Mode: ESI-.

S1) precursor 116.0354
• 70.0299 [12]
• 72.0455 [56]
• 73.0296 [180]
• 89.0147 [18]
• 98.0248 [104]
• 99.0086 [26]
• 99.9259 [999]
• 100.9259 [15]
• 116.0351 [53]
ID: Composition C4H6NO3-; not identified further. Much of the strong signal is not assigned to this ion. The spectrum may be mixed. Observed at 10.1 min. Collision energy 57.

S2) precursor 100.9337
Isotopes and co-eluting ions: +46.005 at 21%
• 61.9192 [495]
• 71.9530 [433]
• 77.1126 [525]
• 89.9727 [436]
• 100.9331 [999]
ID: Reads as inorganic or metal-containing ion. Confidence 0.65. Observed at 10.1 min. Collision energy 57.

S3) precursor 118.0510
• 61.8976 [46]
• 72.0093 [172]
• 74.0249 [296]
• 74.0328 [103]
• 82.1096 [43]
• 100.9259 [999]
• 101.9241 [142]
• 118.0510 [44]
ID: Unknown. The spectrum may be mixed. Observed at 10.1 min. Collision energy 57.

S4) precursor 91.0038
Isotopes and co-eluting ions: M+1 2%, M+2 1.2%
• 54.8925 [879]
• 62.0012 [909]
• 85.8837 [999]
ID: Ion formula probably C2H3O4-. Observed at 10.1 min. Collision energy 57.

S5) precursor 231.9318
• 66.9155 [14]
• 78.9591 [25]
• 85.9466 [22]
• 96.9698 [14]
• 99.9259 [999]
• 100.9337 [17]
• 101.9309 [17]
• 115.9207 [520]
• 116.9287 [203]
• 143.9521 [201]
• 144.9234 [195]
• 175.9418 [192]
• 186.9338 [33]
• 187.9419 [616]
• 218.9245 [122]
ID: Reads as inorganic or metal-containing ion. Confidence 0.80. Observed at 10.1 min. Collision energy 57.

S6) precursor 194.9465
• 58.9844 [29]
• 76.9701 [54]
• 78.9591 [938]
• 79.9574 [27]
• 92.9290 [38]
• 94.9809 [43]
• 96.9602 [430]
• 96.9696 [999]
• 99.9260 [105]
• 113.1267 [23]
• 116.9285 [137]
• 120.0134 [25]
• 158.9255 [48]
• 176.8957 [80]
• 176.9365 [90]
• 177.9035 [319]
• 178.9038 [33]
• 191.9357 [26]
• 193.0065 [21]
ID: Reads as inorganic or metal-containing ion. Confidence 0.80. The spectrum may be mixed. Observed at 10.1 min. Collision energy 57.

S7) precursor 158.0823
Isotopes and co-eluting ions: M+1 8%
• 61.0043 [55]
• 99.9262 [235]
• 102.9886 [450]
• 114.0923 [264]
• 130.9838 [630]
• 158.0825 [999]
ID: Likely formula C7H13NO3 ([M-H]-, ion C7H12NO3-). Much of the strong signal is not assigned to this ion. Observed at 10.1 min. Collision energy 57.

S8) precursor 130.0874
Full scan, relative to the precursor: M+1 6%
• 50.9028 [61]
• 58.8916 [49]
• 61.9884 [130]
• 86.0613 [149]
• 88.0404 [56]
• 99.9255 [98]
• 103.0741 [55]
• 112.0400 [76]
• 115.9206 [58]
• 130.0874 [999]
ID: Composition C6H12NO2-; not identified further. Observed at 10.2 min. Collision energy 57.

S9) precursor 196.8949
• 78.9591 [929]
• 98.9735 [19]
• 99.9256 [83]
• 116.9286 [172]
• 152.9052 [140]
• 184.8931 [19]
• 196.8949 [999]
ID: Reads as inorganic or metal-containing ion. Confidence 0.80. Observed at 10.2 min. Collision energy 57.

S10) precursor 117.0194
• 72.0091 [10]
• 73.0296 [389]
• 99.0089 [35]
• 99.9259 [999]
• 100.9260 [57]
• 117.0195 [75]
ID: [M-H]- of C4H6O4, probably Succinic acid, O=C(O)CCC(=O)O. The spectrum may be mixed. Observed at 10.2 min. Collision energy 57.

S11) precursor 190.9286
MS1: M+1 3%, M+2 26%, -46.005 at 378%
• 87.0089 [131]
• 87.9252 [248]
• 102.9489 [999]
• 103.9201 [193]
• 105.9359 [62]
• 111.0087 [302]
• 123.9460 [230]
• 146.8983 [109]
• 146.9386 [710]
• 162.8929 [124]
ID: Reads as inorganic or metal-containing ion. Confidence 0.80. Observed at 10.2 min. Collision energy 57.

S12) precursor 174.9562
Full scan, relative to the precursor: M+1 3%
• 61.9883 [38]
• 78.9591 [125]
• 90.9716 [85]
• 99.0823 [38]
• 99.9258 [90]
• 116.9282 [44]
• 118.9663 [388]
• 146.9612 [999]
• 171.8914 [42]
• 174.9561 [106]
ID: Probably not a sample metabolite as such: calcium adduct ion, CaC3H3O6-. Confidence 0.89. Observed at 10.2 min. Collision energy 57.

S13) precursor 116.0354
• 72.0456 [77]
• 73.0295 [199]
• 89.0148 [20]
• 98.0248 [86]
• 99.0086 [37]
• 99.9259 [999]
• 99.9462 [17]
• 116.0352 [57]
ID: Composition C4H6NO3-; not identified further. Much of the strong signal is not assigned to this ion. The spectrum may be mixed. Observed at 10.2 min. Collision energy 57.

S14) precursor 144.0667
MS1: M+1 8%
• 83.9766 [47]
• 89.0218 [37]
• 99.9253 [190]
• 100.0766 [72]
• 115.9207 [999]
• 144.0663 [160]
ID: Ion formula probably C6H10NO3-. Much of the strong signal is not assigned to this ion. Observed at 10.2 min. Collision energy 57.

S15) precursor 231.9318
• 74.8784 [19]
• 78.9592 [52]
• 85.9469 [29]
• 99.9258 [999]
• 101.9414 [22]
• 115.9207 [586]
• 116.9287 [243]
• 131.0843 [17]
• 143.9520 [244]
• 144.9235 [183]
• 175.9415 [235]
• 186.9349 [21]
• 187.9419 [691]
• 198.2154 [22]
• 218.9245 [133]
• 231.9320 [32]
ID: Reads as inorganic or metal-containing ion. Confidence 0.80. Observed at 10.2 min. Collision energy 57.

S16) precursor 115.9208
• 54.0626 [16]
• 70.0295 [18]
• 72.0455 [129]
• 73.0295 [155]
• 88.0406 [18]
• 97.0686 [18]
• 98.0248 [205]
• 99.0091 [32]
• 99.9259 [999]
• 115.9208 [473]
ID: No annotation. Observed at 10.2 min. Collision energy 57.

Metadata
Source given for the study: Eggerthella lenta
Instrument: Thermo Q Exactive HF hybrid Orbitrap
Run details: material: Bacterial culture supernatant; arg group: HR; sample: HR_2243_TP3i_3; chromatography: HILIC; ACQUITY UPLC BEH Amide (150 x 2.1mm,1.7um); strain: 2243; time point: TP3
Study: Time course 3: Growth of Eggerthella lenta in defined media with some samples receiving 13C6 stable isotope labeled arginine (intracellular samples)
